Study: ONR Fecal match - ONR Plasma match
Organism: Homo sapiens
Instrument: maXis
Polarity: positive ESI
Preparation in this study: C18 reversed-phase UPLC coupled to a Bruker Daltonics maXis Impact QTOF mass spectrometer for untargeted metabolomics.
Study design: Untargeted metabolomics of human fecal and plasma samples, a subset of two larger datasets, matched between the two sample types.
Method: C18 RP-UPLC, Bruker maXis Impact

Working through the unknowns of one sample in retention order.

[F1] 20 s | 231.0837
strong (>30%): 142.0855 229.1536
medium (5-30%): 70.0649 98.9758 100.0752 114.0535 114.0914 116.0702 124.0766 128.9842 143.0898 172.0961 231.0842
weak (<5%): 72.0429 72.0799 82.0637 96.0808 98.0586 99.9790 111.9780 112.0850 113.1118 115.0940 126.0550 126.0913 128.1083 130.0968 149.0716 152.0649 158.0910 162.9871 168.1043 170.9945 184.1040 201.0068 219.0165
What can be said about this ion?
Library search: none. Formula: undetermined. By mass alone: 70.0649 C4H8N+. Commonly read as 70.0649 (proline immonium), though other structures fit.

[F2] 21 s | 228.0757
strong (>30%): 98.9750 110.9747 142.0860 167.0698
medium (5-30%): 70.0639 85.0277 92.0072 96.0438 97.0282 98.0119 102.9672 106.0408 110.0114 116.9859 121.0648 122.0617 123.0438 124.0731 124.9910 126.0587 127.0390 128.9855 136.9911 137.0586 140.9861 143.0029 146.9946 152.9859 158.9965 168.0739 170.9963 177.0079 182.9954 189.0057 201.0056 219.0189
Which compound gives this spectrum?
Likely calcium adduct ion: CaC5H18NO6+. (p = 0.59)

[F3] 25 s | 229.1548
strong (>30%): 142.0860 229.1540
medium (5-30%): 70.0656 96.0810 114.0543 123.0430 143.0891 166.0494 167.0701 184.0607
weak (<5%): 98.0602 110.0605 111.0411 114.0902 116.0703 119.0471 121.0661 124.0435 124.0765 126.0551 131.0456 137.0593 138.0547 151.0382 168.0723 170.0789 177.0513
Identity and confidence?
Tentative composition C11H21N2O3+. The call may need more than this one scan. (p = 0.65).
Ranked candidates for C11H20N2O3 [M]+: Tmap, CC(C(=O)N1CCCC1C(=O)[O-])[N+](C)(C)C: 0.30; something else: 0.70

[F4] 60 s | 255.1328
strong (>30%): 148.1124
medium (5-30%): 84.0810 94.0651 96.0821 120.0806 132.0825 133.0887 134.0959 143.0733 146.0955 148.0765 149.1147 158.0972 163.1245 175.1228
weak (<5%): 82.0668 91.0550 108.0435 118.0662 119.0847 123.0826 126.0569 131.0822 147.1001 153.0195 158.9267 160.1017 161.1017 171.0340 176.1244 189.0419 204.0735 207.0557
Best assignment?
Ion C12H19N2O4+, likely [M+H]+ of C12H18N2O4; structure open. (p = 0.89).
Ranked candidates for C12H18N2O4 [M+H]+: pyrraline, NC(CCCCn1c(C=O)ccc1CO)C(=O)O: 0.30; something else: 0.70

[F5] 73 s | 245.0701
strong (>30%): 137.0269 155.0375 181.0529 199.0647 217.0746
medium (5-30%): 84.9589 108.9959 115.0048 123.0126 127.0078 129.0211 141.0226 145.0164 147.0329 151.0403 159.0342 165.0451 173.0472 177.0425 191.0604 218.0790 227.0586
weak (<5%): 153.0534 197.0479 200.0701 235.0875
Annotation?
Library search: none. Formula candidates: C7H19O5P2+ 0.47; C8H13N4O3S+ 0.30. Mass differences fit CO to 217.0746, CH2O2 to 199.0647, CH2O2 + H2O to 181.0529.

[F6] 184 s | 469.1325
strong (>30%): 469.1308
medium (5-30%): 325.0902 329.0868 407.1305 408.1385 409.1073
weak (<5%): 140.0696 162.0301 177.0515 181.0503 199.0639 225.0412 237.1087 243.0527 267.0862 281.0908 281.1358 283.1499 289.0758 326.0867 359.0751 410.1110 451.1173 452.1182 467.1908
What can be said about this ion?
Tentatively COc1cc(OC2OC(COC(=O)CC(C)(O)CC(=O)O)C(O)C(O)C2O)ccc1O or a related isomer (C19H26O12, [M+Na]+). Class: Saccharolipids. (p = 0.63).
Ranked candidates for C19H26O12 [M+Na]+: COc1cc(OC2OC(COC(=O)CC(C)(O)CC(=O)O)C(O)C(O)C2O)ccc1O: 0.63; something else: 0.37

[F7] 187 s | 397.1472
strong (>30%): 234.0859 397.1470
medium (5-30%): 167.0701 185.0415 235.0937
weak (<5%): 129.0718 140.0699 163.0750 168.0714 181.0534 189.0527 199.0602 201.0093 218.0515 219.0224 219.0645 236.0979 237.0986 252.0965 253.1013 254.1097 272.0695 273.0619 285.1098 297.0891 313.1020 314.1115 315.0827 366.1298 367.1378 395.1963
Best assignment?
Tentatively Dihydrosyringin, COc1cc(CCCO)cc(OC)c1OC1OC(CO)C(O)C(O)C1O or a related isomer (C17H26O9, [M+Na]+). (p = 0.50).
Ranked candidates for C17H26O9 [M+Na]+: Dihydrosyringin, COc1cc(CCCO)cc(OC)c1OC1OC(CO)C(O)C(O)C1O: 0.41; something else: 0.59

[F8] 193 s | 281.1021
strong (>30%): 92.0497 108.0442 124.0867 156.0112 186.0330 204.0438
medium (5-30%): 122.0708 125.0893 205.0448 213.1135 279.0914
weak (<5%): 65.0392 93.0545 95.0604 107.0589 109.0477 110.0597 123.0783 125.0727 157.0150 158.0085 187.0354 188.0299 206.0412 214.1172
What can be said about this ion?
Tentative composition C14H17O6+. A better scan would help confirm this. Much of the strong signal is not assigned to this ion.

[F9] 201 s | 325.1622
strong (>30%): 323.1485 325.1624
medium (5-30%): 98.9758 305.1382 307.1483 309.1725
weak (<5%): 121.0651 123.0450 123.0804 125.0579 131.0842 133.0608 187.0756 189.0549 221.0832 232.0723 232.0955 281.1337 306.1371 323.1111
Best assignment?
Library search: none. Formula: undetermined. By mass alone: 123.0450 C7H7O2+.

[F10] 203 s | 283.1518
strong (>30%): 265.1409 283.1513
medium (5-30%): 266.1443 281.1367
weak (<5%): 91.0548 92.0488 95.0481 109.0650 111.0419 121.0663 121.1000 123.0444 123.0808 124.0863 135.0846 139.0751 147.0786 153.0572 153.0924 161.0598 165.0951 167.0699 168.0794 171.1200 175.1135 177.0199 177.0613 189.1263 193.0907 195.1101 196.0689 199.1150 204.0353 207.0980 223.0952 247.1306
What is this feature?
Peaks explained: 265.1409 C13H22NaO4+, 139.0751 C8H11O2+, 111.0419 C4H8NaO2+, 109.0650 C7H9O+. Tentative composition C13H24NaO5+. (p = 0.71)

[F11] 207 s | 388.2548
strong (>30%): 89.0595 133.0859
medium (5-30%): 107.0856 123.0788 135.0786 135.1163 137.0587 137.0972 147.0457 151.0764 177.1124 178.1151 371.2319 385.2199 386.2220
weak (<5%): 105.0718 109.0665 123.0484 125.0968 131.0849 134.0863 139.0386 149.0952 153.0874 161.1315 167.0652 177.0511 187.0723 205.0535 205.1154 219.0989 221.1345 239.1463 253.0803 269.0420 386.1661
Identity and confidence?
Likely Octaethylene glycol, OCCOCCOCCOCCOCCOCCOCCOCCO (C16H34O9, [M+NH4]+). A better scan would help confirm this. (p = 0.85).
Ranked candidates for C16H34O9 [M+NH4]+: Octaethylene glycol, OCCOCCOCCOCCOCCOCCOCCOCCO: 0.85; something else: 0.15

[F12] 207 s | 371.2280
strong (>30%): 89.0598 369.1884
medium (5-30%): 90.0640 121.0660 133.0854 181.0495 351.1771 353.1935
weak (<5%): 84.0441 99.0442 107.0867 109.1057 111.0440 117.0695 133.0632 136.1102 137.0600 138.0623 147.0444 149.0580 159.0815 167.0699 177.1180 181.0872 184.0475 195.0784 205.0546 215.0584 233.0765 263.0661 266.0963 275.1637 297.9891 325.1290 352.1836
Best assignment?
Composition C16H35O9+; not identified further. A better scan would help confirm this. Much of the strong signal is not assigned to this ion.

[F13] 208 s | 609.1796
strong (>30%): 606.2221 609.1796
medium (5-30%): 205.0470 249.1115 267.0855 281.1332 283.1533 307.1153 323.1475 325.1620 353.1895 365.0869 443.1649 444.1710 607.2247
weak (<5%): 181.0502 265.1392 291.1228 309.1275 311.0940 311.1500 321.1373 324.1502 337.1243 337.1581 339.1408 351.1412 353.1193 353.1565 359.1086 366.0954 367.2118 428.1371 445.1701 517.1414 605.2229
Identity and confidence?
Assigned ions: 443.1649 C22H28NaO8+, 365.0869 C17H17O9+, 205.0470 C9H10NaO4+. Ion C26H34NaO15+, likely [M+Na]+ of C26H34O15; structure open. (p = 0.95).
Ranked candidates for C26H34O15 [M+Na]+: COc1cc(C(=O)OCC2OC(Oc3c(OC)cc(C(O)C(O)CO)cc3OC)C(O)C(O)C2O)cc(OC)c1O (in silico): 0.11; COc1cc(C(=O)OCC2OC(OC(CO)C(O)c3cc(OC)c(O)c(OC)c3)C(O)C(O)C2O)cc(OC)c1O: 0.10; something else: 0.79

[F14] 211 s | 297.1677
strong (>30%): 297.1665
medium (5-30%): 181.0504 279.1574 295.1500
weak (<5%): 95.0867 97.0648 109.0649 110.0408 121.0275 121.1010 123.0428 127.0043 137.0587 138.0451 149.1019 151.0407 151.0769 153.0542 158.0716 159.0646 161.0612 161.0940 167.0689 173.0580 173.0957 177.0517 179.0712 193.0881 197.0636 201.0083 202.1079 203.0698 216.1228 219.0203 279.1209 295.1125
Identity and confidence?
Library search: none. Formula: undetermined. Mass differences fit H2O to 279.1574. By mass alone: 121.1010 C9H13+, 95.0867 C7H11+.

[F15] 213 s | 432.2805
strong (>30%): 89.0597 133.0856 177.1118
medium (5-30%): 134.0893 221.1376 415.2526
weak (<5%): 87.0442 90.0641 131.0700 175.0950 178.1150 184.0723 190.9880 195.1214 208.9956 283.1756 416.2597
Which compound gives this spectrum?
Likely Nonaethylene glycol, OCCOCCOCCOCCOCCOCCOCCOCCOCCO (C18H38O10, [M+NH4]+). (p = 0.87).
Ranked candidates for C18H38O10 [M+NH4]+: Nonaethylene glycol, OCCOCCOCCOCCOCCOCCOCCOCCOCCO: 0.87; something else: 0.13

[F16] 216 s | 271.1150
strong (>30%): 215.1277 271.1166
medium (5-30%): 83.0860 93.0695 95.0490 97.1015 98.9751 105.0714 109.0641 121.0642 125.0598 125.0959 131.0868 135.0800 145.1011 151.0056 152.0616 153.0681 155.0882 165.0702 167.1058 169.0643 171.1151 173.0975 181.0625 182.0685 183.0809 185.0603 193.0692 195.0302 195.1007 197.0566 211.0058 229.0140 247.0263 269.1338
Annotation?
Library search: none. Formula: undetermined. By mass alone: 145.1011 C11H13+, 97.1015 C7H13+, 93.0695 C7H9+, 83.0860 C6H11+.
